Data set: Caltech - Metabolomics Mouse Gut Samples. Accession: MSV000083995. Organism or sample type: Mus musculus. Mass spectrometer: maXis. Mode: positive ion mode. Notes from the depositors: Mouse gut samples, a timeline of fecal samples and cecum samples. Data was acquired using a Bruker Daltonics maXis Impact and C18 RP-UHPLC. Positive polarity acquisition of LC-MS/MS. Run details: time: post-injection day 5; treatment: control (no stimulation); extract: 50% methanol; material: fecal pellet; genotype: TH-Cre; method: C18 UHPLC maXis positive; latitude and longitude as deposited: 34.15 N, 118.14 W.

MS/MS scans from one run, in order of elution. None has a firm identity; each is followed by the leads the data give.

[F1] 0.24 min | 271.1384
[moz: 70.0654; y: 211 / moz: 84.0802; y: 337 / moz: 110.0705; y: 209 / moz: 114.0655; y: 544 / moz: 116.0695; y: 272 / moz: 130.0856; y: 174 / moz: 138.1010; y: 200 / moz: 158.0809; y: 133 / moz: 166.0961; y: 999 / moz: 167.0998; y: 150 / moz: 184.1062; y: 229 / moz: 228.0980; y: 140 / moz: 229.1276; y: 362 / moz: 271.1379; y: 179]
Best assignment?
Ion formula probably C11H19N4O4+.
Assigned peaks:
70.0654 = C4H8N+
84.0802 = C5H10N+ loss of C6H9N3O4
110.0705 = C5H8N3+ loss of C6H11NO4
114.0655 = C4H8N3O+ loss of C7H11NO3
116.0695 = C5H10NO2+ loss of C6H9N3O2
130.0856 = C6H12NO2+ loss of C5H7N3O2
138.1010 = C7H12N3+ loss of C4H7NO4
158.0809 = C7H12NO3+ loss of C4H7N3O
166.0961 = C8H12N3O+ loss of C3H7NO3
184.1062 = C8H14N3O2+ loss of C3H5NO2
229.1276 = C9H17N4O3+ loss of C2H2O
271.1379 = C11H19N4O4+ (precursor)

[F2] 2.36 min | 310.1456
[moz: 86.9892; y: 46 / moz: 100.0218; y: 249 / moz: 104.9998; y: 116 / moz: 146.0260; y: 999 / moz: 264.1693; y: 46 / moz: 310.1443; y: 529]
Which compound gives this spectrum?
C16H24NO3S+; most likely C16H23NO3S as [M+H]+. No structure assigned. Likely class: Carboxylic acids and derivatives. A better scan would help confirm this.
Chance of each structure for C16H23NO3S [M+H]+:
0.13 CCC(C)(C)c1ccc(OCC2NC(C(=O)O)CS2)cc1
0.03 Cc1ccc(C(C)(C)C)c(OCC2NC(C(=O)O)CS2)c1
0.84 none of these
Assigned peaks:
86.9892 = C3H3OS+
100.0218 = C4H6NS+
104.9998 = C3H5O2S+
146.0260 = C5H8NO2S+ loss of C11H16O
310.1443 = C16H24NO3S+ (precursor)

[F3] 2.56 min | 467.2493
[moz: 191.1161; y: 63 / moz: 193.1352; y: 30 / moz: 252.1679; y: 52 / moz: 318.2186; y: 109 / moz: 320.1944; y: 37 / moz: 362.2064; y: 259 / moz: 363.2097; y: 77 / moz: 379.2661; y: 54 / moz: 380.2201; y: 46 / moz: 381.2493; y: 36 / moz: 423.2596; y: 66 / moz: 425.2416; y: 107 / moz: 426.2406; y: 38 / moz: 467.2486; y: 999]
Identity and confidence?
Ion formula probably C22H35N4O7+.
Chance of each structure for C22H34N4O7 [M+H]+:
0.23 CC(=O)NC(CCCCN=c1ccn(CCCCC(NC(C)=O)C(=O)O)c(C)c1O)C(=O)O
0.77 none of these
Assigned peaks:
191.1161 = C11H15N2O+
252.1679 = C13H22N3O2+
320.1944 = C17H26N3O3+ loss of C5H9NO4
379.2661 = C20H35N4O3+ loss of C2O4
381.2493 = C21H35NO5+•
467.2486 = C22H35N4O7+ (precursor)

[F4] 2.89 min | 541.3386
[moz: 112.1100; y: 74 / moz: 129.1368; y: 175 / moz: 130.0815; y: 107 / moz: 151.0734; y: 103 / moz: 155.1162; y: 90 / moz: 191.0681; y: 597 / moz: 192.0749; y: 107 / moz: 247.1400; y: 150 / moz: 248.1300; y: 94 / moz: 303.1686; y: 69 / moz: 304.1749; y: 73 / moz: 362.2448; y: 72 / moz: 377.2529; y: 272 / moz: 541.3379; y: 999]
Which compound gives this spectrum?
C30H45N4O5+; most likely C30H44N4O5 as [M+H]+. No structure assigned.
Assigned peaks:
129.1368 = C7H17N2+
151.0734 = C9H11O2+
155.1162 = C8H15N2O+
191.0681 = C11H11O3+
192.0749 = C9H10N3O2+
248.1300 = C17H16N2+•
303.1686 = C17H23N2O3+
304.1749 = C17H24N2O3+•
362.2448 = C25H32NO+ loss of C5H13N3O4
377.2529 = C20H33N4O3+ loss of C10H12O2
541.3379 = C30H45N4O5+ (precursor)

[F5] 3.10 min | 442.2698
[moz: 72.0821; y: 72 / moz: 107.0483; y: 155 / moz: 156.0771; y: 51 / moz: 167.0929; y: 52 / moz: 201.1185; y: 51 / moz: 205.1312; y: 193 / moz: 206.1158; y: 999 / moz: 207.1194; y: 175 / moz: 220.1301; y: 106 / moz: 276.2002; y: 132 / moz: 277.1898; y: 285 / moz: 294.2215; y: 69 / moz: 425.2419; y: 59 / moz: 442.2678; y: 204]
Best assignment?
C25H36N3O4+; most likely C25H35N3O4 as [M+H]+. No structure assigned. Likely class: Phenols.
Chance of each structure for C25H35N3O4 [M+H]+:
0.11 NCCCCN(CCCNC(=O)CCc1ccc(O)cc1)C(=O)CCc1ccc(O)cc1 (in silico)
0.05 O=C(CCc1ccc(O)cc1)NCCCCNCCCNC(=O)CCc1ccc(O)cc1 (in silico)
0.84 none of these
Assigned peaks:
107.0483 = C7H7O+
205.1312 = C12H17N2O+
206.1158 = C12H16NO2+
277.1898 = C16H25N2O2+ loss of C9H11NO2
425.2419 = C25H33N2O4+ loss of NH3
442.2678 = C25H36N3O4+ (precursor)

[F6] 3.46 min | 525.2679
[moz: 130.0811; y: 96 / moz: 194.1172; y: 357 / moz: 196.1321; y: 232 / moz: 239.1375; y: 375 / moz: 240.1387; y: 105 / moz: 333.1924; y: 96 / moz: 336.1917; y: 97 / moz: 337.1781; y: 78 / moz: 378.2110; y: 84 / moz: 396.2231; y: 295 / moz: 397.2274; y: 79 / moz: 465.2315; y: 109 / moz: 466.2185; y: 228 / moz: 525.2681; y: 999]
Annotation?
Neutral losses: C5H7NO3 to 396.2231.

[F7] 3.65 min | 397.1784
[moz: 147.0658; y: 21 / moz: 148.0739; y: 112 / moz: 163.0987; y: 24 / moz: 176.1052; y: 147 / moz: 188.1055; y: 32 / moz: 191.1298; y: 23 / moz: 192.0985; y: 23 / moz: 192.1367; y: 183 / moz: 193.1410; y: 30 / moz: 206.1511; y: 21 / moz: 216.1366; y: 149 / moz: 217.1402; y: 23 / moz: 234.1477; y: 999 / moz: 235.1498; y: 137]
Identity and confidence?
Ion formula probably C19H29N2O5S+.
Assigned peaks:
148.0739 = C9H10NO+
176.1052 = C11H14NO+
192.1367 = C12H18NO+
216.1366 = C14H18NO+ loss of C5H11NO4S
234.1477 = C14H20NO2+ loss of C5H9NO3S

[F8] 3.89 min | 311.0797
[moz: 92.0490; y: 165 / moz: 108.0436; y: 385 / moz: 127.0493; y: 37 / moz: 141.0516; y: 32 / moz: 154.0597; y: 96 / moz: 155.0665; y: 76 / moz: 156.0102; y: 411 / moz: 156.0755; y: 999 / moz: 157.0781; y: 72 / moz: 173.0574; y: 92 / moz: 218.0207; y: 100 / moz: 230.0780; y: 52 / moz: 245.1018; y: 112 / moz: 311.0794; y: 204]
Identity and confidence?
Likely Sulfadimethoxine, COc1cc(NS(=O)(=O)c2ccc(N)cc2)nc(OC)n1 (C12H14N4O4S, [M+H]+). Likely class: Benzene and substituted derivatives.
Chance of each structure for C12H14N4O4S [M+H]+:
0.79 Sulfadimethoxine, COc1cc(NS(=O)(=O)c2ccc(N)cc2)nc(OC)n1
0.09 sulphamoprine, COc1cc(OC)nc(NS(=O)(=O)c2ccc(N)cc2)n1
0.05 Sulfadoxine, COc1ncnc(NS(=O)(=O)c2ccc(N)cc2)c1OC
0.07 none of these
Assigned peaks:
92.0490 = C6H6N+
108.0436 = C6H6NO+
154.0597 = C6H8N3O2+ loss of C6H7NO2S
156.0102 = C6H6NO2S+ loss of C6H9N3O2
156.0755 = C6H10N3O2+ loss of C6H5NO2S
218.0207 = C6H8N3O4S+ loss of C6H7N
245.1018 = C12H13N4O2+ loss of H2O2S
311.0794 = C12H15N4O4S+ (precursor)
